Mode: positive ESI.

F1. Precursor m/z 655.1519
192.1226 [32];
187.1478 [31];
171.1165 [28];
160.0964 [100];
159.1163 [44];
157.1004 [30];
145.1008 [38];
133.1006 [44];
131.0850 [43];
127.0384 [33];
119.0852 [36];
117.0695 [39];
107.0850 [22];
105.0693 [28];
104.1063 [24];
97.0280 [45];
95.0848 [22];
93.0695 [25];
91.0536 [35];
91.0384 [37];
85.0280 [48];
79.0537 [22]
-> By mass alone: 171.1165 C13H15+, 160.0964 C7H14NO3+, 159.1163 C12H15+, 157.1004 C12H13+, 145.1008 C11H13+, 133.1006 C10H13+, 131.0850 C10H11+, 127.0384 C6H7O3+, 119.0852 C9H11+, 117.0695 C9H9+, 107.0850 C8H11+, 105.0693 C8H9+, 104.1063 C5H14NO+, 97.0280 C5H5O2+, 95.0848 C7H11+, 93.0695 C7H9+, 91.0536 C7H7+, 91.0384 C3H7O3+, 85.0280 C4H5O2+, 79.0537 C6H7+. Possible markers: 104.1063 (choline), 91.0536 (benzyl or tropylium). Formula: undetermined. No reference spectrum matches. Observed at 540 s.

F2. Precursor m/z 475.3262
396.2596 [45];
340.1975 [20];
313.2728 [100] = C19H37O3+ (C6H10O5 lost);
239.2359 [21] = C16H31O+;
149.0950 [16] = C10H13O+;
145.1000 [14] = C11H13+;
137.1313 [14] = C10H17+;
133.1002 [18] = C10H13+;
127.0380 [28] = C6H7O3+;
123.1163 [22] = C9H15+;
109.1006 [38] = C8H13+;
107.0846 [14] = C8H11+;
97.1003 [21] = C7H13+;
97.0276 [26] = C5H5O2+;
95.0850 [51] = C7H11+;
91.0385 [19] = C3H7O3+;
85.1007 [16] = C6H13+;
85.0278 [35] = C4H5O2+;
83.0849 [24] = C6H11+;
81.0694 [24] = C6H9+;
71.0851 [16] = C5H11+;
69.0695 [14] = C5H9+
-> Tentative composition C25H47O8+. Estimated probability 0.63. Observed at 579 s.

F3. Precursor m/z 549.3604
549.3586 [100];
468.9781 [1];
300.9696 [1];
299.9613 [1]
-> The ion is C26H54NaO10+. This ion alone may not settle the call. Observed at 434 s.

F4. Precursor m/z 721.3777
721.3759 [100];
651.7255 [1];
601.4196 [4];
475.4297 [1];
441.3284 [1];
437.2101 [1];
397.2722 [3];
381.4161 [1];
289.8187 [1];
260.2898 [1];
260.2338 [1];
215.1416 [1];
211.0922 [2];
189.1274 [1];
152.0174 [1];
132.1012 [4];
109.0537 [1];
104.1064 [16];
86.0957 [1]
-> Mass differences fit C12H20O10 to 397.2722. By mass alone: 132.1012 C6H14NO2+, 104.1064 C5H14NO+, 86.0957 C5H12N+. Possible markers: 104.1064 (choline). Formula: undetermined. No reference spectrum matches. Observed at 688 s.

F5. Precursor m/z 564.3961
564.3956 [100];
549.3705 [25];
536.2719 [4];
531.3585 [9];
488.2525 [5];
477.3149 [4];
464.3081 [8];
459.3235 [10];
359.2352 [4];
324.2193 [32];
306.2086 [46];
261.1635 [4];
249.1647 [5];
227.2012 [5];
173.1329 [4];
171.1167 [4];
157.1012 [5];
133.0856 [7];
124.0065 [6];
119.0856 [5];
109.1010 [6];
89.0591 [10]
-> By mass alone: 171.1167 C13H15+, 133.0856 C6H13O3+, 119.0856 C9H11+, 109.1010 C8H13+, 89.0591 C4H9O2+. Possible markers: 133.0856 (polyethylene glycol unit), 89.0591 (polyethylene glycol unit). Formula: undetermined. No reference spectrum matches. Observed at 672 s.

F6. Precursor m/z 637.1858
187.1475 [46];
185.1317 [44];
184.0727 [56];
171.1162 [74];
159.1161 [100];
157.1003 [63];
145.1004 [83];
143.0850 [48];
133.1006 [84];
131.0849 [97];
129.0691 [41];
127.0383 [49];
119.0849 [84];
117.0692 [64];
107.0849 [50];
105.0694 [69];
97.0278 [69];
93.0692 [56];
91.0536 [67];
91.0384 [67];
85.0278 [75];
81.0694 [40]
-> By mass alone: 171.1162 C13H15+, 159.1161 C12H15+, 157.1003 C12H13+, 145.1004 C11H13+, 143.0850 C11H11+, 133.1006 C10H13+, 131.0849 C10H11+, 129.0691 C10H9+, 127.0383 C6H7O3+, 119.0849 C9H11+, 117.0692 C9H9+, 107.0849 C8H11+, 105.0694 C8H9+, 97.0278 C5H5O2+, 93.0692 C7H9+, 91.0536 C7H7+, 91.0384 C3H7O3+, 85.0278 C4H5O2+, 81.0694 C6H9+. Possible markers: 91.0536 (benzyl or tropylium). Ranked ion formulas (unconfirmed): C40H29O8+, score 0.14; C28H33N2O15+, score 0.08. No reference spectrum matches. Observed at 463 s.

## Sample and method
Source given for the study: environmental samples
Acquired on: LTQ Orbitrap Elite
Study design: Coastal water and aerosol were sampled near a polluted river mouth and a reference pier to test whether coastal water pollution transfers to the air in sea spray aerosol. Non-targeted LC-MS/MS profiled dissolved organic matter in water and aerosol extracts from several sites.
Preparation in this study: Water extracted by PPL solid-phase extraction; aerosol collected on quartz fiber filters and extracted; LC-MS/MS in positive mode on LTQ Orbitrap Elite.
Run details: site: Imperial Beach; latitude and longitude as deposited: 32.58 N, 117.14 W; extract: PPL solid-phase extraction; method: LC-MS/MS positive mode, LTQ Orbitrap Elite; setting: pier ocean water; material: seawater or river water
Project: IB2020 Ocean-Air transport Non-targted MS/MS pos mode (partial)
